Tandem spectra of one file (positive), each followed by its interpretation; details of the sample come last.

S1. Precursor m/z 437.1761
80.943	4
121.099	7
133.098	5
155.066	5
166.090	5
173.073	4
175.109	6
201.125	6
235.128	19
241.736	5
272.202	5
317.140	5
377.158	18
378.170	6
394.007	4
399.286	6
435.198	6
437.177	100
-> Composition C20H30NaO9+; not identified further. This scan alone may not settle the call. Retention 260 s.

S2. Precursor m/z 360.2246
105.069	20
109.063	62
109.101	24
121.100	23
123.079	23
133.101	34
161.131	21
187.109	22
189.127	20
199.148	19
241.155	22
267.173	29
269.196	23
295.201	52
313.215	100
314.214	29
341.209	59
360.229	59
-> Low-mass fragments fit 121.100 C9H13+, 109.101 C8H13+, 105.069 C8H9+. Formula candidates: C20H30N3O3+ (95% of fragment height). Retention 261 s.

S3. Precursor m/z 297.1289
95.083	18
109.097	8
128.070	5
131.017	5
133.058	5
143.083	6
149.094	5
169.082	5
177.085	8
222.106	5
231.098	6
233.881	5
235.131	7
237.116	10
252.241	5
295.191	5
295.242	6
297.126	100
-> Composition C13H22NaO6+; not identified further. This scan alone may not settle the call. Retention 262 s.

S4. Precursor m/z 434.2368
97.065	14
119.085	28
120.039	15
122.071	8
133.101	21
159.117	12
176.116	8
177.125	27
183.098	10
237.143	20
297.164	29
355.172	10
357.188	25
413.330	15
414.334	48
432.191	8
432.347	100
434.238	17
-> Ion formula probably C20H36NO9+. This scan alone may not settle the call. Retention 263 s.

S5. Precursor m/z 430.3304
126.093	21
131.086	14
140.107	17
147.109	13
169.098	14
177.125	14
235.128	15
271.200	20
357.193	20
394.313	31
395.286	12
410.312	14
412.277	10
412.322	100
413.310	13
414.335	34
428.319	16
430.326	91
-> Ion formula probably C27H44NO3+. Retention 263 s.

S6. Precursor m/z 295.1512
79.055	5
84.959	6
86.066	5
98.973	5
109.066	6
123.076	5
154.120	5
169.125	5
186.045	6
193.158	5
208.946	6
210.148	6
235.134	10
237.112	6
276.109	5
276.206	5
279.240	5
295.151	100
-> Composition C14H24NaO5+; not identified further. This scan alone may not settle the call. Retention 264 s.

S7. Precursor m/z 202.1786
90.051	1
97.098	1
109.100	2	C8H13+ (C3H11NO2 lost)
129.099	1
149.064	1
156.179	4
157.153	1
174.185	22	C10H24NO+ (CO lost)
175.190	2
178.215	1
182.962	1
184.167	5	C11H22NO+ (H2O lost)
184.199	1
185.175	1
188.030	1
202.179	100	C11H24NO2+ precursor
-> Ion C11H24NO2+, likely [M+H]+ of C11H23NO2; structure open. Confidence 0.82. Retention 265 s.

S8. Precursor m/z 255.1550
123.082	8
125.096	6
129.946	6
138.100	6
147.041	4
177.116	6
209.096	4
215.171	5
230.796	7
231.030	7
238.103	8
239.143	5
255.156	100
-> Ion formula probably C14H23O4+. This scan alone may not settle the call. Retention 266 s.

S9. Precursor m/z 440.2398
99.078	3	C6H11O+
119.033	4	C4H7O4+
119.085	4	C9H11+
123.114	10	C9H15+
155.016	4
207.170	3	C14H23O+
268.226	5	C16H30NO2+
299.222	35	C17H31O4+
300.217	7	C16H30NO4+
301.230	3
379.143	7
379.186	46	C17H32O7P+ (C2H7NO lost)
380.185	8
397.197	14	C17H34O8P+ (C2H5N lost)
422.218	5
424.235	4
438.254	4
440.240	100	C19H39NO8P+ precursor
-> Tentatively the lipid LPE 14:1;O (C19H38NO8P, [M+H]+). This scan alone may not settle the call. Confidence 0.71. Retention 268 s.

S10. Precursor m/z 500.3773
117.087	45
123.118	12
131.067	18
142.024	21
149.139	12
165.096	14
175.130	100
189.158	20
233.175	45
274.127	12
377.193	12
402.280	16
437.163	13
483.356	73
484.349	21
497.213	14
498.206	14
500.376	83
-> Composition C24H54NO9+; not identified further. This scan alone may not settle the call. Retention 269 s.

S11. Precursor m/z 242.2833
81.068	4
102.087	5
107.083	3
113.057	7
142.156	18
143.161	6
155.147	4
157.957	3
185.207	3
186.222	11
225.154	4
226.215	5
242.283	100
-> Likely Tetrabutylammonium, CCCC[N+](CCCC)(CCCC)CCCC (C16H36N, [M]+). Retention 271 s.

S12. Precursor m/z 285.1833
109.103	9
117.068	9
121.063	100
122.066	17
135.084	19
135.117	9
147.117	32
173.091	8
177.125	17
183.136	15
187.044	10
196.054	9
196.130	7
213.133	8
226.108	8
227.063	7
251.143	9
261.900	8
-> Formula candidates: C19H25O2+ (41% of fragment height). If right, neutral C19H24O2, [M+H]+. Under C19H25O2+: assigned ions: 251.143 C18H19O+, 183.136 C11H19O2+, 177.125 C12H17O+, 147.117 C11H15+, 121.063 C8H9O+, 117.068 C9H9+. Retention 271 s.

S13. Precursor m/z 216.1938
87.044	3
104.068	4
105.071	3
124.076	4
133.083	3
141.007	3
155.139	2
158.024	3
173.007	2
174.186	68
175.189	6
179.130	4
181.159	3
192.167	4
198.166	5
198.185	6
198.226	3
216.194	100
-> Composition C12H26NO2+; not identified further. This scan alone may not settle the call. Retention 272 s.

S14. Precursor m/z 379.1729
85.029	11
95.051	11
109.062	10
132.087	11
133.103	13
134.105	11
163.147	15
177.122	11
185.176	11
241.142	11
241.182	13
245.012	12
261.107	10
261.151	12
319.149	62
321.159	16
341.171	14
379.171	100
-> Composition C18H28NaO7+; not identified further. This scan alone may not settle the call. Retention 276 s.

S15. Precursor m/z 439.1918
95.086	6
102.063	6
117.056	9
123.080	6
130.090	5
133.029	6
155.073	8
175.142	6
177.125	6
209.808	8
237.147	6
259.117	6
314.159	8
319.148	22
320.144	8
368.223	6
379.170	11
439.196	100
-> Mass differences fit C2H4O2 to 379.170. Low-mass fragments fit 95.086 C7H11+. Retention 277 s.

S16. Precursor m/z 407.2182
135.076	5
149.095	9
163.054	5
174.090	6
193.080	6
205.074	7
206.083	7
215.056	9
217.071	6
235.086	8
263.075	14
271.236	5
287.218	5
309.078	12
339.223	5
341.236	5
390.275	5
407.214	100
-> Ion formula probably C24H32NaO4+. This scan alone may not settle the call. Retention 279 s.

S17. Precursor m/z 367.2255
121.063	29	C8H9O+
135.080	15	C9H11O+
135.115	8	C10H15+
145.101	11	C11H13+
147.078	18	C10H11O+
173.092	28
185.133	7
187.147	8	C14H19+
189.126	11	C13H17O+
193.122	10	C12H17O2+
199.112	9	C14H15O+
211.112	7	C15H15O+
225.125	17	C16H17O+
239.147	8
321.220	19	C23H29O+ (CH2O2 lost)
331.207	18
349.217	23	C24H29O2+ (H2O lost)
367.226	100	C24H31O3+ precursor
-> Composition C24H31O3+; not identified further. This scan alone may not settle the call. Confidence 0.93. Retention 281 s.

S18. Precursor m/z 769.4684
121.063	12	C8H9O+
135.080	12	C9H11O+
147.082	9
161.095	7	C11H13O+
173.095	12	C12H13O+
213.129	9
227.143	9	C16H19O+
233.148	7
253.161	6	C11H25O6+
321.220	22	C23H29O+
331.204	6	C24H27O+
349.215	15
367.226	100
368.226	23
369.238	20	C24H33O3+
385.235	89	C24H33O4+
386.238	33
387.253	25	C24H35O4+
-> Ion formula probably C48H65O8+. Confidence 0.82. Retention 281 s.

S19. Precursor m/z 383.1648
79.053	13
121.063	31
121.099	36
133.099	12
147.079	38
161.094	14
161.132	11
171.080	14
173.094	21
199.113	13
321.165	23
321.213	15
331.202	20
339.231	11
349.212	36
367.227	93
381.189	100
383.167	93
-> Ion C17H28NaO8+, likely [M+Na]+ of C17H28O8; structure open. Retention 283 s.

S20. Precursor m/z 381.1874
87.043	4	C4H7O2+
93.071	7
107.088	7
121.099	31
122.110	4
133.097	4
147.083	4
159.117	7	C12H15+
161.128	4
173.134	4
201.127	7	C14H17O+
261.145	11
302.166	6
321.163	24	C16H26NaO5+ (C2H4O2 lost)
323.142	7
323.183	4
379.167	8
381.187	100	C18H30NaO7+ precursor
-> Ion C18H30NaO7+, likely [M+Na]+ of C18H30O7; structure open. This scan alone may not settle the call. Confidence 0.92. Retention 284 s.
Structure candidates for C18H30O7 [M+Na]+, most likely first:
- 2-[6-(2,4-diacetyloxybutyl)-3-methyloxan-2-yl]ethyl acetate, CC(=O)OCCC(CC1CCC(C)C(CCOC(C)=O)O1)OC(C)=O (14%)
- something else (86%)

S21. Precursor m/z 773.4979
145.100	6	C11H13+
147.077	19	C10H11O+
158.069	5
159.079	13	C11H11O+
173.095	25	C12H13O+
174.094	6
195.133	5
235.164	12
333.223	8	C17H33O6+
351.225	13	C24H31O2+
352.247	8
369.241	63	C24H33O3+
370.244	15
383.240	5	C21H35O6+
385.238	8	C24H33O4+
387.252	100	C24H35O4+
388.256	19
389.262	6
-> Ion formula probably C48H69O8+. Confidence 0.58. Retention 287 s.

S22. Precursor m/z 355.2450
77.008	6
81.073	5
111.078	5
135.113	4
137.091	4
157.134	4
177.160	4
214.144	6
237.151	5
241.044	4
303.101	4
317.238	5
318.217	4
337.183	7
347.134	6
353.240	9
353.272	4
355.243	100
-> Ion formula probably C18H36NaO5+. Another ion of the same compound would help confirm this. Retention 288 s.

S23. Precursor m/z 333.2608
95.084	11	C7H11+
123.112	17
127.111	43	C8H15O+
133.102	17	C10H13+
147.115	17	C11H15+
153.128	12
169.121	18	C10H17O2+
181.124	15
196.136	13
201.145	11	C11H21O3+
203.126	24	C10H19O4+
255.151	14
277.223	11
279.230	100	C18H31O2+ (3 H2O lost)
280.229	34
288.234	12
297.241	26	C18H33O3+ (2 H2O lost)
298.239	17
-> Composition C18H37O5+; not identified further. This scan alone may not settle the call. Confidence 0.95. Retention 291 s.
Structure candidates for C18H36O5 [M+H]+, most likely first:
- Isophloionolic acid, O=C(O)CCCCCCCC(O)C(O)CCCCCCCCO (12%)
- 9,10,12-trihydroxyoctadecanoic acid, CCCCCCC(O)CC(O)C(O)CCCCCCCC(=O)O (6%)
- 9,10,13-trihydroxystearic acid, CCCCCC(O)CCC(O)C(O)CCCCCCCC(=O)O (4%)
- something else (78%)

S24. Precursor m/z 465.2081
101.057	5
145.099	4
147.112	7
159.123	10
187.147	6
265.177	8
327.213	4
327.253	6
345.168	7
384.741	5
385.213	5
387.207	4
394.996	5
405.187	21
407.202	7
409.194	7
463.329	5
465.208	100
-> Ion formula probably C22H34NaO9+. This scan alone may not settle the call. Retention 292 s.

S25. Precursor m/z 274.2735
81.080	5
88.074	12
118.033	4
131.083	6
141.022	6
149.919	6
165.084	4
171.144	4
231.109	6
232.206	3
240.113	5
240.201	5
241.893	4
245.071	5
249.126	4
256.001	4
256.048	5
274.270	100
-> Ion formula probably C16H36NO2+. This scan alone may not settle the call. Retention 292 s.

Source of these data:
Species: Homo sapiens
Mass spectrometer: maXis impact HD
Preparation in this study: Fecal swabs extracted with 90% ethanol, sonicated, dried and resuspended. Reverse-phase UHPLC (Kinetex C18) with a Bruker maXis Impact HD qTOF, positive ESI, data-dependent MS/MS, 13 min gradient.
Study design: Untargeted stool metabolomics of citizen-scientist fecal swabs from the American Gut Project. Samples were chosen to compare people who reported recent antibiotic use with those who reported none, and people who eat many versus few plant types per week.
Extract: 90% ethanol-water
Material: stool (fecal swab)
Method: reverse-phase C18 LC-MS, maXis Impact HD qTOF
Project: American Gut Phase 1 - Metabolomics
